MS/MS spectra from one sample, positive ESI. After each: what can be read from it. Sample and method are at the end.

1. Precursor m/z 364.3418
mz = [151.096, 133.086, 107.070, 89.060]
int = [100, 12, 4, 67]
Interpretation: [M+NH4]+ of C20H42O4; a weak lead is 2-[2-(2-tetradecoxyethoxy)ethoxy]ethanol, CCCCCCCCCCCCCCOCCOCCOCCO or something close to it. Likely class: Organooxygen compounds. Estimated probability 0.60. Elutes at 11.4 min.
Possible structures for C20H42O4 [M+NH4]+ (probability): 0.60 2-[2-(2-tetradecoxyethoxy)ethoxy]ethanol, CCCCCCCCCCCCCCOCCOCCOCCO; 0.40 none of these
Fragment ions: 151.096 = C6H15O4+; 107.070 = C4H11O3+

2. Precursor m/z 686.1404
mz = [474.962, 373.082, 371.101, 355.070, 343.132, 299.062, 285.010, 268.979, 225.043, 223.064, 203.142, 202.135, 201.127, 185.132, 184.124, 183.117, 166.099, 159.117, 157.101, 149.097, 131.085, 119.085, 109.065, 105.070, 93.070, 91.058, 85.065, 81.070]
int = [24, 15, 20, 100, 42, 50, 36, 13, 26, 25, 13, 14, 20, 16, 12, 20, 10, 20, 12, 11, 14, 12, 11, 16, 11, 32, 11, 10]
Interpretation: Low-mass fragments fit 159.117 C12H15+, 149.097 C10H13O+, 131.085 C10H11+, 119.085 C9H11+, 109.065 C7H9O+, 105.070 C8H9+, 93.070 C7H9+, 85.065 C5H9O+, 81.070 C6H9+. Formula: undetermined. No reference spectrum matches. Elutes at 11.4 min.

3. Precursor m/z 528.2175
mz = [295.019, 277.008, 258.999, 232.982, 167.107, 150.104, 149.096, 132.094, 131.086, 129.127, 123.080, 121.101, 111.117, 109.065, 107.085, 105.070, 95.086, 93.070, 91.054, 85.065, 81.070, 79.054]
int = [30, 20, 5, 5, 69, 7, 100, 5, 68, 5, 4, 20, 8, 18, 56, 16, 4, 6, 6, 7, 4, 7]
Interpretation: Low-mass fragments fit 167.107 C10H15O2+, 149.096 C10H13O+, 131.086 C10H11+, 129.127 C8H17O+, 121.101 C9H13+, 111.117 C8H15+, 109.065 C7H9O+, 107.085 C8H11+, 105.070 C8H9+, 93.070 C7H9+, 91.054 C7H7+, 85.065 C5H9O+, 79.054 C6H7+. Formula: undetermined. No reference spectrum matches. Elutes at 11.4 min.

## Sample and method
Source given for the study: environmental samples
Acquired on: Q Exactive
Study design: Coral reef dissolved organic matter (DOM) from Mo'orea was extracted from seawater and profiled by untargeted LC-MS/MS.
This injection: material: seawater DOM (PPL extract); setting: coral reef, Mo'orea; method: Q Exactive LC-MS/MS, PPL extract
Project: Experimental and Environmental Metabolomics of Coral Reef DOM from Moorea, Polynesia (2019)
